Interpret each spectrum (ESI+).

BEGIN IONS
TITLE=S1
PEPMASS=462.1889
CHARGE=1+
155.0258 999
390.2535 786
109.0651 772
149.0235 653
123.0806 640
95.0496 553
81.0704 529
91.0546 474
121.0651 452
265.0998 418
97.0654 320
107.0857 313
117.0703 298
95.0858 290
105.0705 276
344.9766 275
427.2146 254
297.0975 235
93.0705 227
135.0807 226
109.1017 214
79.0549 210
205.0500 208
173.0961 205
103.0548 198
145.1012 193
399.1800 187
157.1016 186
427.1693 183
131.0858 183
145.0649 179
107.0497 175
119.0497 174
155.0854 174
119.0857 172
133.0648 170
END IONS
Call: Small ions: 157.1016 C12H13+, 155.0854 C12H11+, 145.1012 C11H13+, 135.0807 C9H11O+, 131.0858 C10H11+, 123.0806 C8H11O+, 121.0651 C8H9O+, 119.0857 C9H11+, 117.0703 C9H9+, 109.1017 C8H13+, 109.0651 C7H9O+, 107.0857 C8H11+, 107.0497 C7H7O+, 105.0705 C8H9+, 103.0548 C8H7+, 97.0654 C6H9O+, 95.0858 C7H11+, 95.0496 C6H7O+, 91.0546 C7H7+, 81.0704 C6H9+. Often a marker: 91.0546 (benzyl or tropylium); isomers are possible. Retention time: 7.1 min.

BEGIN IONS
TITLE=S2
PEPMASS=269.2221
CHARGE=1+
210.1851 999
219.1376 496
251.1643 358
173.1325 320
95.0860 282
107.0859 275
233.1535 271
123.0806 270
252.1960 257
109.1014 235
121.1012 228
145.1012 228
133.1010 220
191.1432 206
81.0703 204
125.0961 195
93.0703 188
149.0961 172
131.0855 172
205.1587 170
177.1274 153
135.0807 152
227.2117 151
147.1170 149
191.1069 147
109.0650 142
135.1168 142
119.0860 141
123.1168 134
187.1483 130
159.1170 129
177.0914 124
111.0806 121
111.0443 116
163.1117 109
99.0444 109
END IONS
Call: Losses from the precursor: NH3 to 252.1960, C2H2O to 227.2117. Small ions: 135.1168 C10H15+, 133.1010 C10H13+, 125.0961 C8H13O+, 123.1168 C9H15+, 123.0806 C8H11O+, 121.1012 C9H13+, 111.0806 C7H11O+, 111.0443 C6H7O2+, 109.1014 C8H13+, 109.0650 C7H9O+, 107.0859 C8H11+, 99.0444 C5H7O2+, 95.0860 C7H11+, 93.0703 C7H9+, 81.0703 C6H9+. Retention time: 7.3 min.

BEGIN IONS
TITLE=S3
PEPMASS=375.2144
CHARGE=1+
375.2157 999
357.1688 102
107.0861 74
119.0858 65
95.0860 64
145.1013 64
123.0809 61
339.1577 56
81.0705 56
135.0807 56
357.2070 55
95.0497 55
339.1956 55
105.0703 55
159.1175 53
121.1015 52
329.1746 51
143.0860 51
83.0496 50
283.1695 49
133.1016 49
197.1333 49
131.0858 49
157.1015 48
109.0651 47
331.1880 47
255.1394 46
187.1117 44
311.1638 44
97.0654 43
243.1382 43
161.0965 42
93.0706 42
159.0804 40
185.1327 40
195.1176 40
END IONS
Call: C20H32NaO5+; most likely C20H32O5 as [M+Na]+. No structure assigned. This scan alone may not settle the call. Retention time: 7.6 min.
Assigned peaks: 81.0705 = C6H9+; 83.0496 = C5H7O+; 93.0706 = C7H9+; 95.0497 = C6H7O+; 95.0860 = C7H11+; 97.0654 = C6H9O+; 105.0703 = C8H9+; 107.0861 = C8H11+; 109.0651 = C7H9O+; 119.0858 = C9H11+; 121.1015 = C9H13+; 123.0809 = C8H11O+; 131.0858 = C10H11+; 133.1016 = C10H13+; 135.0807 = C9H11O+; 143.0860 = C11H11+; 145.1013 = C11H13+; 157.1015 = C12H13+; 159.0804 = C11H11O+; 159.1175 = C12H15+; 161.0965 = C11H13O+; 185.1327 = C14H17+; 187.1117 = C13H15O+; 195.1176 = C15H15+; 197.1333 = C15H17+; 283.1695 = C19H23O2+ (CH9NaO3 lost); 331.1880 = C18H28NaO4+ (C2H4O lost); 375.2157 = C20H32NaO5+ precursor

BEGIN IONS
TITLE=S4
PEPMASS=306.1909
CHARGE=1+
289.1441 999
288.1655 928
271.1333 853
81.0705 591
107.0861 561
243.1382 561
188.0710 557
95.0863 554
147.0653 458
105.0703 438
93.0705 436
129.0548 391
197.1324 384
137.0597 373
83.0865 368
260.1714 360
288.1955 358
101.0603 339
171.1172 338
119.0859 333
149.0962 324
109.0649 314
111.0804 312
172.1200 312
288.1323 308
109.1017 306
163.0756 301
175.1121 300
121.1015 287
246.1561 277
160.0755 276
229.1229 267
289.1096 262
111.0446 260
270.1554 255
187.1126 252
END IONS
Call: Tentative composition C14H28NO6+. This spectrum alone may not be enough to confirm it. Retention time: 7.6 min.
Assigned peaks: 81.0705 = C6H9+; 83.0865 = C6H11+; 93.0705 = C7H9+; 95.0863 = C7H11+; 101.0603 = C5H9O2+; 105.0703 = C8H9+; 107.0861 = C8H11+; 109.0649 = C7H9O+; 109.1017 = C8H13+; 111.0446 = C6H7O2+; 111.0804 = C7H11O+; 119.0859 = C9H11+; 121.1015 = C9H13+; 129.0548 = C6H9O3+; 137.0597 = C8H9O2+; 147.0653 = C6H11O4+; 149.0962 = C10H13O+; 160.0755 = C10H10NO+; 163.0756 = C10H11O2+; 171.1172 = C13H15+; 175.1121 = C12H15O+; 187.1126 = C13H15O+

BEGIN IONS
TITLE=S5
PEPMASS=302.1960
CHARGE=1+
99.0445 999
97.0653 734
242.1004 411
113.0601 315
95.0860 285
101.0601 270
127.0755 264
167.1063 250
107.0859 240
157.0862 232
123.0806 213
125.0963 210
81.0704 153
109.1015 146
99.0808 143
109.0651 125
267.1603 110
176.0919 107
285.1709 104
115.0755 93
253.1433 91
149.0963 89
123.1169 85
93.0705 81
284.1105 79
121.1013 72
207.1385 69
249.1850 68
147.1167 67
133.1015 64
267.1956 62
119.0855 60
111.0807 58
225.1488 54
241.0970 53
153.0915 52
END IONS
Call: C15H28NO5+; most likely C15H24O5 as [M+NH4]+. No structure assigned. Retention time: 7.6 min.
Assigned peaks: 81.0704 = C6H9+; 93.0705 = C7H9+; 95.0860 = C7H11+; 97.0653 = C6H9O+; 99.0445 = C5H7O2+; 99.0808 = C6H11O+; 101.0601 = C5H9O2+; 107.0859 = C8H11+; 109.0651 = C7H9O+; 109.1015 = C8H13+; 111.0807 = C7H11O+; 113.0601 = C6H9O2+; 115.0755 = C6H11O2+; 119.0855 = C9H11+; 121.1013 = C9H13+; 123.0806 = C8H11O+; 123.1169 = C9H15+; 125.0963 = C8H13O+; 127.0755 = C7H11O2+; 133.1015 = C10H13+; 147.1167 = C11H15+; 149.0963 = C10H13O+; 153.0915 = C9H13O2+; 157.0862 = C8H13O3+; 167.1063 = C10H15O2+; 176.0919 = C7H14NO4+; 207.1385 = C13H19O2+ (C2H9NO3 lost); 225.1488 = C13H21O3+ (C2H7NO2 lost); 253.1433 = C14H21O4+ (CH7NO lost); 267.1603 = C15H23O4+ (H2O + NH3 lost); 285.1709 = C15H25O5+ (NH3 lost)

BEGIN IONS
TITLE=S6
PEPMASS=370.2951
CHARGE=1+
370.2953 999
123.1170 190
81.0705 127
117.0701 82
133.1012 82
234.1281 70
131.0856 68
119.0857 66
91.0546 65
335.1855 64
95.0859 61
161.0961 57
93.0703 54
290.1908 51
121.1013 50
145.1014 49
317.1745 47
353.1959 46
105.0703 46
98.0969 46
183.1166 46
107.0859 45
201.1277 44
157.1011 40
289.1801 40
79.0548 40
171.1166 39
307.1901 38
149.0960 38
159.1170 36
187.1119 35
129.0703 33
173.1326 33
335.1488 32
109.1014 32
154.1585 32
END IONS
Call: Tentative composition C21H40NO4+. Retention time: 7.7 min.
Assigned peaks: 79.0548 = C6H7+; 81.0705 = C6H9+; 91.0546 = C7H7+; 93.0703 = C7H9+; 95.0859 = C7H11+; 98.0969 = C6H12N+; 105.0703 = C8H9+; 107.0859 = C8H11+; 109.1014 = C8H13+; 117.0701 = C9H9+; 119.0857 = C9H11+; 121.1013 = C9H13+; 123.1170 = C9H15+; 129.0703 = C10H9+; 131.0856 = C10H11+; 133.1012 = C10H13+; 145.1014 = C11H13+; 149.0960 = C10H13O+; 154.1585 = C10H20N+; 157.1011 = C12H13+; 159.1170 = C12H15+; 161.0961 = C11H13O+; 171.1166 = C13H15+; 173.1326 = C13H17+; 183.1166 = C14H15+; 187.1119 = C13H15O+; 201.1277 = C14H17O+; 370.2953 = C21H40NO4+ precursor

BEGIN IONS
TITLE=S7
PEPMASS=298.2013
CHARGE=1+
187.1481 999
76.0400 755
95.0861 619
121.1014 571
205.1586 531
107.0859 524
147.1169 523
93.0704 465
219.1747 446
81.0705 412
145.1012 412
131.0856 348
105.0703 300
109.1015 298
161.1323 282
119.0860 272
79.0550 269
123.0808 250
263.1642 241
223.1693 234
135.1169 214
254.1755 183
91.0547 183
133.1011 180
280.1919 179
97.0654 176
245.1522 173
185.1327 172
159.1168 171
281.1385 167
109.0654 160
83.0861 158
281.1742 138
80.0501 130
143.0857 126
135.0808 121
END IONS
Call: A weak lead: FA 14:2;O amide of glycine, C16H27NO4, [M+H]+. Retention time: 7.7 min.
Assigned peaks: 76.0400 = C2H6NO2+; 79.0550 = C6H7+; 80.0501 = C5H6N+; 81.0705 = C6H9+; 83.0861 = C6H11+; 91.0547 = C7H7+; 93.0704 = C7H9+; 95.0861 = C7H11+; 97.0654 = C6H9O+; 105.0703 = C8H9+; 107.0859 = C8H11+; 109.0654 = C7H9O+; 109.1015 = C8H13+; 119.0860 = C9H11+; 121.1014 = C9H13+; 123.0808 = C8H11O+; 131.0856 = C10H11+; 133.1011 = C10H13+; 135.0808 = C9H11O+; 135.1169 = C10H15+; 143.0857 = C11H11+; 145.1012 = C11H13+; 147.1169 = C11H15+; 159.1168 = C12H15+; 161.1323 = C12H17+; 185.1327 = C14H17+; 187.1481 = C14H19+; 205.1586 = C14H21O+ (C2H7NO3 lost); 219.1747 = C15H23O+ (CH5NO3 lost); 223.1693 = C14H23O2+ (C2H5NO2 lost); 254.1755 = C14H24NO3+ (C2H4O lost); 263.1642 = C16H23O3+ (H2O + NH3 lost); 280.1919 = C16H26NO3+ (H2O lost); 281.1742 = C16H25O4+ (NH3 lost)

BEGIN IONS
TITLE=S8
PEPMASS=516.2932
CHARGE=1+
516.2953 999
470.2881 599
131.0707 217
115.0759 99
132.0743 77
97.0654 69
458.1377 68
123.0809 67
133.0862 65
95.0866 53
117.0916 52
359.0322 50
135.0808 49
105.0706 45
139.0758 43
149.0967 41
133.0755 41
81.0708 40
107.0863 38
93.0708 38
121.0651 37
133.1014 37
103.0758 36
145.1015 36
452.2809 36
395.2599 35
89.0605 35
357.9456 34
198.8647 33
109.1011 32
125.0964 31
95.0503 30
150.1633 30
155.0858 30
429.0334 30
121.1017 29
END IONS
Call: Tentative composition C27H43NNaO7+. Retention time: 7.9 min.
Assigned peaks: 81.0708 = C6H9+; 93.0708 = C7H9+; 95.0866 = C7H11+; 97.0654 = C6H9O+; 103.0758 = C5H11O2+; 105.0706 = C8H9+; 107.0863 = C8H11+; 109.1011 = C8H13+; 115.0759 = C6H11O2+; 117.0916 = C6H13O2+; 121.0651 = C8H9O+; 121.1017 = C9H13+; 123.0809 = C8H11O+; 125.0964 = C8H13O+; 131.0707 = C6H11O3+; 133.1014 = C10H13+; 135.0808 = C9H11O+; 139.0758 = C8H11O2+; 145.1015 = C11H13+; 149.0967 = C10H13O+; 155.0858 = C12H11+; 470.2881 = C26H41NNaO5+ (CH2O2 lost); 516.2953 = C27H43NNaO7+ precursor

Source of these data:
Source given for the study: environmental samples
Acquired on: Q Exactive
Depth (m): 11
Material: seawater dissolved organic matter
Extract: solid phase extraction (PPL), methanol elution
Setting: nearshore
Method: C18 reverse phase, Q Exactive
Project: DOM samples from Aruba 2019
Repository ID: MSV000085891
